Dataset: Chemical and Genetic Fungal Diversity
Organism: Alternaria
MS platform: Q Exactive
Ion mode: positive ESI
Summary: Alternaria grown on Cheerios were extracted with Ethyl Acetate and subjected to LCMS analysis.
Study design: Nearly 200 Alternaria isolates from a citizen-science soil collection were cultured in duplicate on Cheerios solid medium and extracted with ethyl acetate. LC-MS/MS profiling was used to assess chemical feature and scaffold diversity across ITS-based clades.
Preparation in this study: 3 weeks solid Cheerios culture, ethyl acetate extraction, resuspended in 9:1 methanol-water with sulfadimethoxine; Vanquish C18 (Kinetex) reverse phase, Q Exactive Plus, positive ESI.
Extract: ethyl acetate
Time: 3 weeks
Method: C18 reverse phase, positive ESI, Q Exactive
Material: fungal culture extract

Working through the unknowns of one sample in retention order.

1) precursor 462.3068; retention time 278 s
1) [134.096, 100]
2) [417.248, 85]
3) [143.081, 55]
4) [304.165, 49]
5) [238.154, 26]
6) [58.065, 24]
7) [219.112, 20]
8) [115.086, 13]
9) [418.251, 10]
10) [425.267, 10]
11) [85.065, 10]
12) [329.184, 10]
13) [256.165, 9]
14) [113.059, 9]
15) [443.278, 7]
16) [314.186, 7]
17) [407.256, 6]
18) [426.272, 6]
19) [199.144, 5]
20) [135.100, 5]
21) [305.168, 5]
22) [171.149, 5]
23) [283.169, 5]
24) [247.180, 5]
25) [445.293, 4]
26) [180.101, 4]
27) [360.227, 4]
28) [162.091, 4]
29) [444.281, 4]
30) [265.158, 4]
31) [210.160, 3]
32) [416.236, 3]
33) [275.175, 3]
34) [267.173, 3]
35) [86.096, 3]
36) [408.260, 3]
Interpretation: Mass differences fit C2H7N to 417.248. Small ions: 143.081 C6H11N2O2+, 134.096 C9H12N+, 115.086 C5H11N2O+, 113.059 C6H9O2+, 85.065 C5H9O+, 58.065 C3H8N+. Candidate ion formulas, none certain: C24H40N5O4+ 0.27. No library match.

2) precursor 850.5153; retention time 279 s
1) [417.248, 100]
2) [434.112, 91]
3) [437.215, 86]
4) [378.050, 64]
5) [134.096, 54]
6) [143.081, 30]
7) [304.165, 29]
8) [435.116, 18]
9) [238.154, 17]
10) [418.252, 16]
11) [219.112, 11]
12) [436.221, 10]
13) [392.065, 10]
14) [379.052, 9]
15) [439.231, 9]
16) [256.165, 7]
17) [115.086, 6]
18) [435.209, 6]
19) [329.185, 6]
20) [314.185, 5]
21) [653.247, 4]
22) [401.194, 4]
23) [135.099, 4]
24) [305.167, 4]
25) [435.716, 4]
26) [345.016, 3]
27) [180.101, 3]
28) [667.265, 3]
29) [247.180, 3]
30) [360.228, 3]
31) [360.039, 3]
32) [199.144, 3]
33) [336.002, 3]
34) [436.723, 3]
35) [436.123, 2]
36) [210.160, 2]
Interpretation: C44H68N9O8+; most likely C22H32N4O4 as [2M+NH4]+. No structure assigned. Another ion of the same compound would help confirm this. (p = 0.73).
Annotated peaks: m/z 436.221 C25H30N3O4+; m/z 434.112 C26H16N3O4+; m/z 329.185 C19H25N2O3+; m/z 314.185 C18H24N3O2+; m/z 304.165 C16H22N3O3+; m/z 256.165 C12H22N3O3+; m/z 238.154 C12H20N3O2+; m/z 219.112 C12H15N2O2+; m/z 143.081 C6H11N2O2+; m/z 134.096 C9H12N+; m/z 115.086 C5H11N2O+

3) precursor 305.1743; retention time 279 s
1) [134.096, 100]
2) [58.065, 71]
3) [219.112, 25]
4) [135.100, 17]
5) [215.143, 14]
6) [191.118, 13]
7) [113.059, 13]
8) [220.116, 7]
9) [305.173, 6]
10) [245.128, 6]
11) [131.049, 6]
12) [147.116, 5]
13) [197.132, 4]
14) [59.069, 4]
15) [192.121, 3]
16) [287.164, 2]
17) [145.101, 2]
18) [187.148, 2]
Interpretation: Composition C18H25O4+; not identified further. A better scan would help confirm this. Much of the strong signal is not assigned to this ion.

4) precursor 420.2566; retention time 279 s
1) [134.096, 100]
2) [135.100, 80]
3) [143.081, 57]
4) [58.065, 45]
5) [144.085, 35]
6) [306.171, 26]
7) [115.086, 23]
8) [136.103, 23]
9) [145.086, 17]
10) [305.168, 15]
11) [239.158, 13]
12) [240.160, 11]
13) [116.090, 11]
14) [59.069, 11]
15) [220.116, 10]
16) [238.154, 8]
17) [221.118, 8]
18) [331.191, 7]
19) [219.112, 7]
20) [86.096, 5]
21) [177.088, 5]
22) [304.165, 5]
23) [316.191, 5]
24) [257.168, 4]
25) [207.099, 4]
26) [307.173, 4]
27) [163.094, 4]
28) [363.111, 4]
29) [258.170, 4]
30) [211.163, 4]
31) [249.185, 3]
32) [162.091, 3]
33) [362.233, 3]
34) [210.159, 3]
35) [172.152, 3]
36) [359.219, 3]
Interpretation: Small ions: 145.086 C7H13O3+, 143.081 C6H11N2O2+, 134.096 C9H12N+, 115.086 C5H11N2O+, 86.096 C5H12N+, 58.065 C3H8N+. No confident formula. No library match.

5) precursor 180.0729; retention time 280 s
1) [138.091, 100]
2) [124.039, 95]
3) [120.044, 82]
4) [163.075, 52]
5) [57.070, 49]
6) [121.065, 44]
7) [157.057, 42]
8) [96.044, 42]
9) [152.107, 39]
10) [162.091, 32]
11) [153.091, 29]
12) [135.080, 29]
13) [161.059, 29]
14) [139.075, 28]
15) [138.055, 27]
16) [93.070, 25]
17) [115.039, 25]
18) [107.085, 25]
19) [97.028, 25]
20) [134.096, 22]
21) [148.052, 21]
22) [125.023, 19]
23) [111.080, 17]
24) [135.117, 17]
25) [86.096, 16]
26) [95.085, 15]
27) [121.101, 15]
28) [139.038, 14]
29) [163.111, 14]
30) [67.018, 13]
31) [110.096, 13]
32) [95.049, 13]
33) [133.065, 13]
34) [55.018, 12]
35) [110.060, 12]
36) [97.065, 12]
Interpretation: Small ions: 134.096 C9H12N+, 110.060 C6H8NO+, 107.085 C8H11+, 97.028 C5H5O2+, 96.044 C5H6NO+, 67.018 C4H3O+, 57.070 C4H9+, 55.018 C3H3O+. No confident formula. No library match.

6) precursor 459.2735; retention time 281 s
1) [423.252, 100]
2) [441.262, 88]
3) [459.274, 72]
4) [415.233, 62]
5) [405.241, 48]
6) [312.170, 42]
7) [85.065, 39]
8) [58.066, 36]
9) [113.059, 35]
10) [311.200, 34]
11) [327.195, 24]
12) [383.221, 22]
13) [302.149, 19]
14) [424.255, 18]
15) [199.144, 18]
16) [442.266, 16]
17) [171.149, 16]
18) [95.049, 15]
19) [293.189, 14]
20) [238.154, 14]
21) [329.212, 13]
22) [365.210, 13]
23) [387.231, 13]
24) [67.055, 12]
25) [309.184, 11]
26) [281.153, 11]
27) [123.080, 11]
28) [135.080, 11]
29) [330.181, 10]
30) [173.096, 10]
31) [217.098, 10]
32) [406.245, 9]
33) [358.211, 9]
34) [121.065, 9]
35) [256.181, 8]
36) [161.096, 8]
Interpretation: Composition C27H39O6+; not identified further. A better scan would help confirm this. (p = 0.97).
Annotated peaks: m/z 459.274 precursor; m/z 441.262 C27H37O5+ loss of H2O; m/z 423.252 C27H35O4+ loss of 2 H2O; m/z 405.241 C27H33O3+ loss of 3 H2O; m/z 387.231 C27H31O2+ loss of H8O4; m/z 383.221 C24H31O4+ loss of C3H8O2; m/z 365.210 C24H29O3+ loss of C3H10O3; m/z 330.181 C20H26O4+•; m/z 327.195 C21H27O3+; m/z 311.200 C21H27O2+; m/z 309.184 C21H25O2+; m/z 293.189 C21H25O+; m/z 281.153 C19H21O2+; m/z 173.096 C12H13O+; m/z 161.096 C11H13O+; m/z 135.080 C9H11O+; m/z 123.080 C8H11O+; m/z 121.065 C8H9O+; m/z 113.059 C6H9O2+; m/z 95.049 C6H7O+; m/z 85.065 C5H9O+; m/z 67.055 C5H7+

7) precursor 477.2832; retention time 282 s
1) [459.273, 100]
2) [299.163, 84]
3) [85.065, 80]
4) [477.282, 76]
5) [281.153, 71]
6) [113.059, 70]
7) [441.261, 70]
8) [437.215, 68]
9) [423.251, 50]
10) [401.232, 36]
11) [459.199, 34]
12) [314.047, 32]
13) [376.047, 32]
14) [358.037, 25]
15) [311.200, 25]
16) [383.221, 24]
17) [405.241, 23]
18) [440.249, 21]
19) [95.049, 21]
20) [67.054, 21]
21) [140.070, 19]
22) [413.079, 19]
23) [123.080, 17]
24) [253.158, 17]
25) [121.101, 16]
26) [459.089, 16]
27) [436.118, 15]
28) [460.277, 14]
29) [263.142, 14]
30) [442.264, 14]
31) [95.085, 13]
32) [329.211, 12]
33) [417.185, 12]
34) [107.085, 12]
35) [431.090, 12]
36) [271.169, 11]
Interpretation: C27H41O7+; most likely C27H40O7 as [M+H]+. No structure assigned. (p = 0.81).
Annotated peaks: m/z 477.282 precursor; m/z 459.273 C27H39O6+ loss of H2O; m/z 441.261 C27H37O5+ loss of 2 H2O; m/z 423.251 C27H35O4+ loss of 3 H2O; m/z 405.241 C27H33O3+ loss of H8O4; m/z 401.232 C24H33O5+ loss of C3H8O2; m/z 383.221 C24H31O4+ loss of C3H10O3; m/z 329.211 C21H29O3+; m/z 311.200 C21H27O2+; m/z 299.163 C19H23O3+; m/z 271.169 C18H23O2+; m/z 253.158 C18H21O+; m/z 123.080 C8H11O+; m/z 121.101 C9H13+; m/z 113.059 C6H9O2+; m/z 107.085 C8H11+; m/z 95.085 C7H11+; m/z 95.049 C6H7O+; m/z 85.065 C5H9O+; m/z 67.054 C5H7+

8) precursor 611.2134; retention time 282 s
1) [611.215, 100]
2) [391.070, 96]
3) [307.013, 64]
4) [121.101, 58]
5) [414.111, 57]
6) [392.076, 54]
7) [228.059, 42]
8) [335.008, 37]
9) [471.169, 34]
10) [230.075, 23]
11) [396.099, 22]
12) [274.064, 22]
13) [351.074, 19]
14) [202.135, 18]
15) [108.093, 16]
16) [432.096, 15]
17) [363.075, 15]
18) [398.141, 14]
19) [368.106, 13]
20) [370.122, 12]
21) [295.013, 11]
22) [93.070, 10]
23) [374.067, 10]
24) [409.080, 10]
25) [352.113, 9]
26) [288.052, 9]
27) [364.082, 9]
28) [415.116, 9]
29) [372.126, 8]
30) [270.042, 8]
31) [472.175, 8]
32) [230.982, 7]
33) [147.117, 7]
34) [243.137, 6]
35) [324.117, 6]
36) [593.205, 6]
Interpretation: Small ions: 147.117 C11H15+, 121.101 C9H13+, 93.070 C7H9+. No confident formula. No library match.
